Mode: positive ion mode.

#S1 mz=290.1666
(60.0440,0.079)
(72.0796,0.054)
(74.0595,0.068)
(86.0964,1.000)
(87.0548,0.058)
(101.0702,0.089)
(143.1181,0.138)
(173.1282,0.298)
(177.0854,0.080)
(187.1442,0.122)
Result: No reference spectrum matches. No confident formula. Small ions: 143.1181 C7H15N2O+, 87.0548 C3H7N2O+, 86.0964 C5H12N+, 74.0595 C3H8NO+, 72.0796 C4H10N+, 60.0440 C2H6NO+. Commonly read as 86.0964 (leucine or isoleucine immonium), though other structures fit. Elutes at 86 s.

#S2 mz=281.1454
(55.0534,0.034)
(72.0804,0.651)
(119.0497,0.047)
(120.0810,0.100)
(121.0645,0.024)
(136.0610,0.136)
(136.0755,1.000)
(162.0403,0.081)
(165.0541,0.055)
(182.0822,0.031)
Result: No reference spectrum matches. No confident formula. Small ions: 72.0804 C4H10N+. Elutes at 93 s.

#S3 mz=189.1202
(72.0813,0.054) (C4H10N+)
(86.0966,1.000) (C5H12N+)
(116.0684,0.045)
(118.0867,0.020)
(130.0493,0.033)
(132.1017,0.873) (C6H14NO2+ (C2H3NO lost))
(141.0140,0.026)
(143.1182,0.628) (C7H15N2O+ (CH2O2 lost))
(171.1115,0.018)
(189.1212,0.071) (C8H17N2O3+ (precursor))
Result: Likely formula C8H16N2O3 ([M+H]+, ion C8H17N2O3+). Class: Carboxylic acids and derivatives. Elutes at 97 s.
Chance of each structure for C8H16N2O3 [M+H]+: Gly-Ile, CCC(C)C(NC(=O)CN)C(=O)O, p=0.14; Gly-Leu, CC(C)CC(NC(=O)CN)C(=O)O, p=0.07; none of these, p=0.79

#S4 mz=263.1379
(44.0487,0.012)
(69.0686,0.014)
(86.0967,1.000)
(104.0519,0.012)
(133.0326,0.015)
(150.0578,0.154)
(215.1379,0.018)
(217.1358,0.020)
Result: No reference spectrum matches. Candidate ion formulas, none certain: C14H19N2O3+ (58% of fragment height). Top candidate: [M+H]+ of C14H18N2O3. Small ions: 86.0967 C5H12N+. Commonly read as 86.0967 (leucine or isoleucine immonium), though other structures fit. Elutes at 116 s.

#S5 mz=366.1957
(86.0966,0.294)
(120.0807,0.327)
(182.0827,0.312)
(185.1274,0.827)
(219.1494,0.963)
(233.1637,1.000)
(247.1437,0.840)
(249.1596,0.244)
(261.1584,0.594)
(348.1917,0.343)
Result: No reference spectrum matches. No confident formula. Small ions: 120.0807 C8H10N+, 86.0966 C5H12N+. Commonly read as 120.0807 (phenylalanine immonium), 86.0966 (leucine or isoleucine immonium), though other structures fit. Elutes at 127 s.

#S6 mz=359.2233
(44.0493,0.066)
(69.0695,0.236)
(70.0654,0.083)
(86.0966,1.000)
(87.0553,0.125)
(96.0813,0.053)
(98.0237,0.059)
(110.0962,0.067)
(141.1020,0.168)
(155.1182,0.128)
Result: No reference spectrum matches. No confident formula. Small ions: 155.1182 C8H15N2O+, 110.0962 C7H12N+, 98.0237 C4H4NO2+, 96.0813 C6H10N+, 87.0553 C3H7N2O+, 86.0966 C5H12N+, 70.0654 C4H8N+, 69.0695 C5H9+, 44.0493 C2H6N+. Commonly read as 86.0966 (leucine or isoleucine immonium), though other structures fit. Elutes at 159 s.

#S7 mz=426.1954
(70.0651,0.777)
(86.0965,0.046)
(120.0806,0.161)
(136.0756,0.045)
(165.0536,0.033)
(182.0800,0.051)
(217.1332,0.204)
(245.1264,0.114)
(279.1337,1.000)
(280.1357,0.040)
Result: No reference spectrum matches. No confident formula. Small ions: 120.0806 C8H10N+, 70.0651 C4H8N+. Commonly read as 120.0806 (phenylalanine immonium), 70.0651 (proline immonium), though other structures fit. Elutes at 177 s.

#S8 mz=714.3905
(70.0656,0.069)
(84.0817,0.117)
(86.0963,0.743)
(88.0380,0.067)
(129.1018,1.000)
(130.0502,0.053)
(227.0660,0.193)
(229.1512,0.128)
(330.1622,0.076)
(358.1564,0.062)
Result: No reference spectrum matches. No confident formula. Small ions: 130.0502 C5H8NO3+, 86.0963 C5H12N+, 84.0817 C5H10N+, 70.0656 C4H8N+. Commonly read as 86.0963 (leucine or isoleucine immonium), though other structures fit. Elutes at 177 s.

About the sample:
Organism or sample type: Penicillium atrosanguineum
Mass spectrometer: 6545 Q-TOF LC/MS
Preparation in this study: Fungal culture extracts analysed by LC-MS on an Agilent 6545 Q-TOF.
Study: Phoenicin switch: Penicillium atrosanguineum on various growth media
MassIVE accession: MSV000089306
